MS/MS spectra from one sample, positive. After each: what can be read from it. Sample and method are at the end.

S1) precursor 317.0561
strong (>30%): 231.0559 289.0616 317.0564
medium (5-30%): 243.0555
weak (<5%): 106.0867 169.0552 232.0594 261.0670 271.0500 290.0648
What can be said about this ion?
Neutral losses: CO to 289.0616, C2H2O3 to 243.0555, C3H2O3 to 231.0559. Low-mass fragments fit 106.0867 C4H12NO2+. Formula candidates: C9H19O8P2+ (86% of fragment height); C10H13N4O6S+ (91% of fragment height). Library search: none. Elutes at 1.5 min.

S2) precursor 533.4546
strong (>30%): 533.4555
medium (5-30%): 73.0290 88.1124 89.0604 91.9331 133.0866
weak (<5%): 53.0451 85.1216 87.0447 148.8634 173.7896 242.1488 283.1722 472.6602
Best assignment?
Ion formula probably C29H61N2O6+. Another ion of the same compound would help confirm this. (p = 0.64). Elutes at 1.5 min.
Peak assignments: 73.0290 = C3H5O2+ | 87.0447 = C4H7O2+ | 88.1124 = C5H14N+ | 533.4555 = precursor

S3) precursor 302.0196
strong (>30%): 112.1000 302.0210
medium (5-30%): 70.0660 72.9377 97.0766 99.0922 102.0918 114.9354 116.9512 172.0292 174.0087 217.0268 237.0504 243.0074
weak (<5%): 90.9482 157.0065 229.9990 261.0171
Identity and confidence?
Low-mass fragments fit 99.0922 C5H11N2+, 97.0766 C5H9N2+, 70.0660 C4H8N+. Possible markers: 70.0660 (proline immonium). Formula: undetermined. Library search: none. Elutes at 1.5 min.

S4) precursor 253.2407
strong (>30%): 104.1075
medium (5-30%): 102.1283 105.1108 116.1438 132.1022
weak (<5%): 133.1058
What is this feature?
Low-mass fragments fit 116.1438 C7H18N+, 102.1283 C6H16N+. Formula: undetermined. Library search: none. Elutes at 1.6 min.

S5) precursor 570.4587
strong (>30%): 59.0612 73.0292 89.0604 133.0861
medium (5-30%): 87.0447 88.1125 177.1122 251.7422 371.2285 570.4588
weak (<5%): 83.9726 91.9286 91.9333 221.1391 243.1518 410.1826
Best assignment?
Ion formula probably C29H64NO9+. (p = 0.60). Elutes at 1.3 min.
Possible structures for C29H60O9 [M+NH4]+ (probability): 0.17 CCCCCCCCCCCC(C)OCCOCCOCCOCCOCCOCCOCCOCCO | 0.15 CCCCCCCCCCCCCOCCOCCOCCOCCOCCOCCOCCOCCO | 0.68 something else
Peak assignments: 73.0292 = C3H5O2+ | 87.0447 = C4H7O2+ | 89.0604 = C4H9O2+ | 133.0861 = C6H13O3+ | 177.1122 = C8H17O4+ | 221.1391 = C10H21O5+ | 371.2285 = C16H35O9+ | 570.4588 = precursor

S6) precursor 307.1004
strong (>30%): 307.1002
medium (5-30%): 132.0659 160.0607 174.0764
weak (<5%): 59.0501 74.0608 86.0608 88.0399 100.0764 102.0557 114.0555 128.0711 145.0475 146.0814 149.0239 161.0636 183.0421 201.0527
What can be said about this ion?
The ion is C10H20NaO9+. Another ion of the same compound would help confirm this. Elutes at 1.6 min.

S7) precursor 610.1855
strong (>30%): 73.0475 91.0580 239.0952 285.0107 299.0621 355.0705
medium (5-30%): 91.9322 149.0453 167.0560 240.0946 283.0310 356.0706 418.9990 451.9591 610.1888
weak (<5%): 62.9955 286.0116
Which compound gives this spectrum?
Reads as siloxane background ion. (p = 0.95). Elutes at 0.9 min.

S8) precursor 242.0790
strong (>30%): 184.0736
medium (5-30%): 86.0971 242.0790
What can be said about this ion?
Low-mass fragments fit 86.0971 C5H12N+. Formula candidates: C7H17NO6P+ (83% of fragment height). Top candidate: [M+H]+ of C7H16NO6P. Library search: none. Elutes at 1.6 min.

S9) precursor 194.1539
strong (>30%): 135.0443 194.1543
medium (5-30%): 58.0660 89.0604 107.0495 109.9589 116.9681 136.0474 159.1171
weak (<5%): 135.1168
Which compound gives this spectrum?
Ion formula probably C12H20NO+. This scan alone may not settle the call. Elutes at 1.4 min.

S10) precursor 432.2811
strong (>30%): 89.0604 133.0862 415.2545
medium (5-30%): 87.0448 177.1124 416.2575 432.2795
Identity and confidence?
Likely Nonaethylene glycol, OCCOCCOCCOCCOCCOCCOCCOCCOCCO (C18H38O10, [M+NH4]+). (p = 0.88). Elutes at 1.6 min.
Possible structures for C18H38O10 [M+NH4]+ (probability): 0.88 Nonaethylene glycol, OCCOCCOCCOCCOCCOCCOCCOCCOCCO | 0.12 something else
Peak assignments: 87.0448 = C4H7O2+ | 89.0604 = C4H9O2+ (*CCOCCO) | 133.0862 = C6H13O3+ (*CCOCCOCCO) | 177.1124 = C8H17O4+ (*CCOCCOCCOCCO) | 415.2545 = C18H39O10+ | 432.2795 = precursor

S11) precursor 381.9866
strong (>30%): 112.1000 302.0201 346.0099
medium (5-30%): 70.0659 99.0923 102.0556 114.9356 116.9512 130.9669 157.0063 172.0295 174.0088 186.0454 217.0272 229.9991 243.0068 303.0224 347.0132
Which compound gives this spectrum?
Reads as iron adduct ion (FeC13H12NO9+). (p = 0.62). Elutes at 1.5 min.

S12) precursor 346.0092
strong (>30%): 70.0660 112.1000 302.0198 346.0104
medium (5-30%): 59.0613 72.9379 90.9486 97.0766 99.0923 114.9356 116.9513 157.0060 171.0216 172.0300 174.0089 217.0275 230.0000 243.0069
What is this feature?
Neutral losses: CO2 to 302.0198. Low-mass fragments fit 99.0923 C5H11N2+, 97.0766 C5H9N2+, 70.0660 C4H8N+, 59.0613 C2H7N2+. Possible markers: 70.0660 (proline immonium). Formula: undetermined. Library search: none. Elutes at 1.5 min.

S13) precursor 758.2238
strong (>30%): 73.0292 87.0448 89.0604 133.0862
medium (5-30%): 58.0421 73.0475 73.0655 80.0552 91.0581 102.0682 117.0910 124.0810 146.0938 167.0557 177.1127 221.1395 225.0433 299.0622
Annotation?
Reads as siloxane background ion. This scan alone may not settle the call. (p = 0.93). Elutes at 1.1 min.

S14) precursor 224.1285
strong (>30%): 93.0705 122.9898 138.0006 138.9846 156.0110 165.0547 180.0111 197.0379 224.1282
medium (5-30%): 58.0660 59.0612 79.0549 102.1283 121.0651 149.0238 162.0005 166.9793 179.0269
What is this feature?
Ion formula probably C12H18NO3+. Some main peaks are unassigned, so the spectrum may be mixed. Elutes at 1.3 min.

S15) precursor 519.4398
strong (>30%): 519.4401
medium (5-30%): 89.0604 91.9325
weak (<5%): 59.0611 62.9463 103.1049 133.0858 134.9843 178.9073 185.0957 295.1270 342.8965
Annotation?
The ion is C31H60NaO4+. Another ion of the same compound would help confirm this. Elutes at 0.8 min.

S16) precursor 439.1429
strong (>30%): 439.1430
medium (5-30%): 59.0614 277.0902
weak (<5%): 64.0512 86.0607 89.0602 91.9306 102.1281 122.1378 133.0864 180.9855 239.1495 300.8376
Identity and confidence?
Neutral losses: C6H10O5 to 277.0902. Low-mass fragments fit 102.1281 C6H16N+, 89.0602 C4H9O2+, 86.0607 C4H8NO+, 59.0614 C2H7N2+. Possible markers: 89.0602 (polyethylene glycol unit). Formula: undetermined. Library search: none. Elutes at 1.6 min.

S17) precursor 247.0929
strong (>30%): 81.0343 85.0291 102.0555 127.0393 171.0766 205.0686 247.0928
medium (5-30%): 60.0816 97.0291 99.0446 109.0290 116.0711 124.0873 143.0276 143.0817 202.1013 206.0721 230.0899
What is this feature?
Low-mass fragments fit 143.0817 C6H11N2O2+, 116.0711 C5H10NO2+, 102.0555 C4H8NO2+, 85.0291 C4H5O2+, 60.0816 C3H10N+. Possible markers: 85.0291 (the acylcarnitine marker). Formula: undetermined. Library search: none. Elutes at 1.6 min.

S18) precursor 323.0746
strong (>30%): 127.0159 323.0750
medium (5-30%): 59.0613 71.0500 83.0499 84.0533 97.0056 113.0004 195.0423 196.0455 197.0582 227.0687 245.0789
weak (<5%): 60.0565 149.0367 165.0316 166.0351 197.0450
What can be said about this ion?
Likely formula C10H20O9 ([M+K]+, ion C10H20KO9+). Another ion of the same compound would help confirm this. (p = 0.71). Elutes at 1.6 min.
Peak assignments: 71.0500 = C4H7O+ | 83.0499 = C5H7O+ | 97.0056 = C3H6KO+ | 113.0004 = C3H6KO2+ | 127.0159 = C4H8KO2+ | 149.0367 = C7H10KO+ | 165.0316 = C7H10KO2+ | 195.0423 = C8H12KO3+ | 197.0582 = C8H14KO3+ | 227.0687 = C9H16KO4+ | 245.0789 = C9H18KO5+ | 323.0750 = precursor

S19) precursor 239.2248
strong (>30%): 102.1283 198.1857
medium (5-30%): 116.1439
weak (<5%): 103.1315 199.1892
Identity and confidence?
Low-mass fragments fit 116.1439 C7H18N+, 102.1283 C6H16N+. Formula candidates: C13H27N4+ (69% of fragment height). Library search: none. Elutes at 1.5 min.

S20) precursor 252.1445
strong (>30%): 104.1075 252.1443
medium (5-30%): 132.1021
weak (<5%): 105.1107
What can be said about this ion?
Likely formula C10H22NO6 ([M]+, ion C10H22NO6+). (p = 0.80). Elutes at 1.6 min.
Possible structures for C10H22NO6 [M]+ (probability): 0.20 C[N+](C)(C)CCOC(=O)C(O)C(O)C(O)CO (in silico) | 0.80 something else
Peak assignments: 104.1075 = C5H14NO+ | 132.1021 = C6H14NO2+ | 252.1443 = precursor

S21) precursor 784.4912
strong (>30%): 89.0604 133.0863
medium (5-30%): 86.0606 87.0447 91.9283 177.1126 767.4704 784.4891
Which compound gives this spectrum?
Likely HO-PEG17-OH, OCCOCCOCCOCCOCCOCCOCCOCCOCCOCCOCCOCCOCCOCCOCCOCCOCCO (C34H70O18, [M+NH4]+). (p = 0.85). Elutes at 1.6 min.
Possible structures for C34H70O18 [M+NH4]+ (probability): 0.85 HO-PEG17-OH, OCCOCCOCCOCCOCCOCCOCCOCCOCCOCCOCCOCCOCCOCCOCCOCCOCCO | 0.15 something else
Peak assignments: 87.0447 = C4H7O2+ | 89.0604 = C4H9O2+ (*CCOCCO) | 133.0863 = C6H13O3+ (*CCOCCOCCO) | 177.1126 = C8H17O4+ (*CCOCCOCCOCCO) | 767.4704 = C34H71O18+ | 784.4891 = precursor

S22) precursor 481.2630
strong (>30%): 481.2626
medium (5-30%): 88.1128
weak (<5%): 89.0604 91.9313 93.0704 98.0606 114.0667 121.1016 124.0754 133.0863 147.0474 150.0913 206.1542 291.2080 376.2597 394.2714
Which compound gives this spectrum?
Ion formula probably C20H42NaO11+. Another ion of the same compound would help confirm this. Elutes at 1.7 min.

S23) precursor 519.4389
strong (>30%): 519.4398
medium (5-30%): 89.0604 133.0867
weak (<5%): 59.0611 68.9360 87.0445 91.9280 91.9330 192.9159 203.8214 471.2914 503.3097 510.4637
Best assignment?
Likely formula C31H60O4 ([M+Na]+, ion C31H60NaO4+). Another ion of the same compound would help confirm this. (p = 0.76). Elutes at 1.5 min.
Peak assignments: 87.0445 = C4H7O2+ | 519.4398 = precursor

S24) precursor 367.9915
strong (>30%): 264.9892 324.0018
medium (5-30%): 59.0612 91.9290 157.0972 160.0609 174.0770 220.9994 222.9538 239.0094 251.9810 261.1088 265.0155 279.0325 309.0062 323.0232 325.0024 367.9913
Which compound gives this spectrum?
Reads as metal adduct ion. This scan alone may not settle the call. (p = 0.75). Elutes at 1.5 min.

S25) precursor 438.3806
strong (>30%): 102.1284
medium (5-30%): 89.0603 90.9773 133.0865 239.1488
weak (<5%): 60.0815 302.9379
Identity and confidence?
Ion formula probably C23H52NO6+. Class: Organooxygen compounds. (p = 0.76). Elutes at 1.0 min.
Peak assignments: 239.1488 = C10H23O6+

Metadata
Species: Homo sapiens
Mass spectrometer: Q-Exactive
Study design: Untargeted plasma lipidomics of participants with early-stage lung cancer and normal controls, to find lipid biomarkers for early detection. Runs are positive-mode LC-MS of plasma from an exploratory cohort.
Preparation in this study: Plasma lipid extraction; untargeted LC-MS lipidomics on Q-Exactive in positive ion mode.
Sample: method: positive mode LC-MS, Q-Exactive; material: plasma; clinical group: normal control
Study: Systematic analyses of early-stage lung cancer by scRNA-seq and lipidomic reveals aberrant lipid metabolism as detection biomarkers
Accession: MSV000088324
